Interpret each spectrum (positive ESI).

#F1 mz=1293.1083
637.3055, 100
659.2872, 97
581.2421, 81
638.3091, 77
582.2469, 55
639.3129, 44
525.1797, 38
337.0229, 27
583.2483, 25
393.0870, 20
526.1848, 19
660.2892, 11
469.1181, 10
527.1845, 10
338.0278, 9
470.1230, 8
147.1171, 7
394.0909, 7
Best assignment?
Likely multiply charged ion. Another ion of the same compound would help confirm this. The spectrum may be mixed. RT = 2.5 min Energy setting: 30.

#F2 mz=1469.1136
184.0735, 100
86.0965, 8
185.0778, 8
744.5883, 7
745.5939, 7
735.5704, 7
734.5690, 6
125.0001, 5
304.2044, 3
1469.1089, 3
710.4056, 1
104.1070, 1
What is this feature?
Best ion formula, uncertain: C80H160NO17P2+. RT = 5.3 min Energy setting: 30.
Peaks: 125.0001 C2H6O4P+; 184.0735 C5H15NO4P+; 1469.1089 C80H160NO17P2+ (precursor)

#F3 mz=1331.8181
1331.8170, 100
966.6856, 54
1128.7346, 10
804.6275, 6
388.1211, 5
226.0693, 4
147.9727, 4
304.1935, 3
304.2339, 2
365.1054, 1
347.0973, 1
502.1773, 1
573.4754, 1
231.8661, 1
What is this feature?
[M+Na]+ of C66H120N2O23; a weak lead is iGb4Cer d18:0/22:2, CCCCCC=CCC=CCCCCCCCCCCCC(=O)NC(COC1OC(CO)C(OC2OC(CO)C(O)C(OC3OC(CO)C(O)C(OC4OC(CO)C(O)C(O)C4NC(C)=O)C3O)C2O)C(O)C1O)C(O)CCCCCCCCCCCCCCC or something close to it. RT = 5.6 min Energy setting: 30.
Peaks: 226.0693 C8H13NNaO5+; 388.1211 C14H23NNaO10+; 1128.7346 C58H107NNaO18+; 1331.8170 C66H120N2NaO23+ (precursor)

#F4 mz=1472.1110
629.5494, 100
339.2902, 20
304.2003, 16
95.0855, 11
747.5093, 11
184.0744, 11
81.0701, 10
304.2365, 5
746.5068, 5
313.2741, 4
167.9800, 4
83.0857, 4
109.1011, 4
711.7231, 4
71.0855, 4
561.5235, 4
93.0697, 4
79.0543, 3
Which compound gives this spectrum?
By mass alone: 95.0855 C7H11+, 81.0701 C6H9+. RT = 5.9 min Energy setting: 30.

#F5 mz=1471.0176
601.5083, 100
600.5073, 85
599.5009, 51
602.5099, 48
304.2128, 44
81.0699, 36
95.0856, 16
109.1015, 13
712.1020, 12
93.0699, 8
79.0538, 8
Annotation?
By mass alone: 109.1015 C8H13+, 95.0856 C7H11+, 93.0699 C7H9+, 81.0699 C6H9+, 79.0538 C6H7+. RT = 8.9 min Energy setting: 30.

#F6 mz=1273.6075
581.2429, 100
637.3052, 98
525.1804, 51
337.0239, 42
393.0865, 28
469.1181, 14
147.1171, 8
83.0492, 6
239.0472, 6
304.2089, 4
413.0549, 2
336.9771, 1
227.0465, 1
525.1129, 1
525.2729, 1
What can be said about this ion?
Possibly a dimer of the ion at 637.3052. By mass alone: 147.1171 C11H15+, 83.0492 C5H7O+. RT = 2.5 min Energy setting: 30.

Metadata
Source: Homo sapiens
MS platform: Thermo Q Exactive HF hybrid Orbitrap
Genotype: wild type
Time: 12 days
Method: reversed phase C18, positive mode
Treatment: fatty acid supplementation
Mass range: highmz
Material: iPSC-derived cardiomyocytes
Dataset: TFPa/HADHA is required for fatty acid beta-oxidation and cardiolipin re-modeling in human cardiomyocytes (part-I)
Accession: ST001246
